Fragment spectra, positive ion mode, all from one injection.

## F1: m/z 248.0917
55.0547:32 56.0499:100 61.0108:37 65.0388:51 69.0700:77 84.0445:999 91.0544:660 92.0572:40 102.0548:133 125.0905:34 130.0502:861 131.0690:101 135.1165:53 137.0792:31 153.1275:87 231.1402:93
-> By mass alone: 130.0502 C5H8NO3+, 102.0548 C4H8NO2+, 91.0544 C7H7+, 84.0445 C4H6NO+, 56.0499 C3H6N+. RT 433 s.

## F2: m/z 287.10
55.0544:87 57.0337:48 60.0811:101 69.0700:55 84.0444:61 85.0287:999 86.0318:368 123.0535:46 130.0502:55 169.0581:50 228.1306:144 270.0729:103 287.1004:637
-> By mass alone: 130.0502 C5H8NO3+, 85.0287 C4H5O2+, 84.0444 C4H6NO+, 60.0811 C3H10N+, 55.0544 C4H7+. RT 434 s.

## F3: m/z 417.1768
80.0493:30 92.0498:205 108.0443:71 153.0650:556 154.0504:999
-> By mass alone: 154.0504 C7H8NO3+, 108.0443 C6H6NO+, 92.0498 C6H6N+. RT 434 s.

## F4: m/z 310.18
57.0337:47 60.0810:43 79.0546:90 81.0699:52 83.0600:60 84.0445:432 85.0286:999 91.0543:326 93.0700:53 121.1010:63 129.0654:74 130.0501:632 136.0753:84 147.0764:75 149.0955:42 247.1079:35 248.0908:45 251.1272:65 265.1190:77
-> By mass alone: 136.0753 C8H10NO+, 91.0543 C7H7+, 85.0286 C4H5O2+, 84.0445 C4H6NO+, 79.0546 C6H7+. RT 434 s.

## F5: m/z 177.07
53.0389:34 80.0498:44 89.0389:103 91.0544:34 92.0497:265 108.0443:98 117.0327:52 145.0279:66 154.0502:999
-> No confident match or formula. RT 434 s.

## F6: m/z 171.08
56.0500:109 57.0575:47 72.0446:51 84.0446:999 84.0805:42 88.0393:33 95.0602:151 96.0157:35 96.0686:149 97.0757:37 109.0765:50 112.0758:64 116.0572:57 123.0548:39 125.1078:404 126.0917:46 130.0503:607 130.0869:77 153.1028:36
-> Unassigned. RT 434 s.

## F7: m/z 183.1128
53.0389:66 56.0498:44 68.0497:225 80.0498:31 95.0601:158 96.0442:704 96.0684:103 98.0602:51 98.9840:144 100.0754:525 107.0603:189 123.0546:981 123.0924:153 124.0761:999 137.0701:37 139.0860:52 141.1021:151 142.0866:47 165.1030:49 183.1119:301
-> By mass alone: 124.0761 C7H10NO+, 107.0603 C6H7N2+, 100.0754 C5H10NO+, 96.0442 C5H6NO+, 68.0497 C4H6N+. RT 434 s.

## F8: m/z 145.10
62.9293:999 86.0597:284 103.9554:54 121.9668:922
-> Likely inorganic or metal-containing ion. RT 435 s.

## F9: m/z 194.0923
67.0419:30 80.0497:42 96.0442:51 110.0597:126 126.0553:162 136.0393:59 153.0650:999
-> By mass alone: 126.0553 C6H8NO2+, 110.0597 C6H8NO+, 96.0442 C5H6NO+. RT 435 s.

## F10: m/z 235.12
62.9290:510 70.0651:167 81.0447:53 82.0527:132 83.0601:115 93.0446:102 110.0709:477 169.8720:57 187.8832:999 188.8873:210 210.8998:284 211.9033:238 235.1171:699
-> By mass alone: 110.0709 C5H8N3+, 93.0446 C5H5N2+, 83.0601 C4H7N2+, 81.0447 C4H5N2+, 70.0651 C4H8N+. RT 435 s.

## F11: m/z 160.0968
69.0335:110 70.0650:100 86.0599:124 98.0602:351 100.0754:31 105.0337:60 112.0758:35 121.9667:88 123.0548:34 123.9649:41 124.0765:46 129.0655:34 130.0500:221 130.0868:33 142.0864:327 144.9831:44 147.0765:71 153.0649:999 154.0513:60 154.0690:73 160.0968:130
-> By mass alone: 142.0864 C7H12NO2+, 130.0500 C5H8NO3+, 98.0602 C5H8NO+, 86.0599 C4H8NO+, 69.0335 C4H5O+. RT 436 s.

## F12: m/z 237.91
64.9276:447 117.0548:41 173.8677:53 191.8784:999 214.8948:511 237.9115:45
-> Likely inorganic or metal-containing ion. RT 436 s.

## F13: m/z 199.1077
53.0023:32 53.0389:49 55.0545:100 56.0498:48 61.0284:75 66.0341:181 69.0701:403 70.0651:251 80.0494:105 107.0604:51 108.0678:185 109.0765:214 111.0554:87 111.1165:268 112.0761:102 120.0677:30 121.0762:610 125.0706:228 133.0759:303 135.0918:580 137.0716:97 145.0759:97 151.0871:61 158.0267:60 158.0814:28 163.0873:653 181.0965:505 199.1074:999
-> By mass alone: 135.0918 C8H11N2+, 133.0759 C8H9N2+, 121.0762 C7H9N2+, 111.1165 C8H15+, 69.0701 C5H9+. RT 436 s.

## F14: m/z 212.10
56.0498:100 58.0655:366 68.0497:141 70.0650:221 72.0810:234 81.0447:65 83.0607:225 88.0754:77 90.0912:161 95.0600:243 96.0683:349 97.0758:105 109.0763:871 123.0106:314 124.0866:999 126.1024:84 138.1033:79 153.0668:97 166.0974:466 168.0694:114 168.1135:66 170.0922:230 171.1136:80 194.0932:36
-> By mass alone: 170.0922 C7H12N3O2+, 83.0607 C4H7N2+, 72.0810 C4H10N+, 70.0650 C4H8N+, 58.0655 C3H8N+. RT 436 s.

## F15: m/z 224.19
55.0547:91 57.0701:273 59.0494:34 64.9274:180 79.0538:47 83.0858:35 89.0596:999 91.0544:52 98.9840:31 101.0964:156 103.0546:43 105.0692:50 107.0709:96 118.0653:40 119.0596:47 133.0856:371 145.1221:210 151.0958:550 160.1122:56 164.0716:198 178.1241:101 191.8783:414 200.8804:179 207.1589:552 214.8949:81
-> Not annotated. RT 436 s.

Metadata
Species: Homo sapiens
Acquired on: Q Exactive
Smoking: NonSmoker
Extract: chloroform/methanol/water (1:3:1)
Method: pHILIC, Q Exactive, positive mode MS/MS
Clinical group: resistant hypertension patients
Material: urine
Data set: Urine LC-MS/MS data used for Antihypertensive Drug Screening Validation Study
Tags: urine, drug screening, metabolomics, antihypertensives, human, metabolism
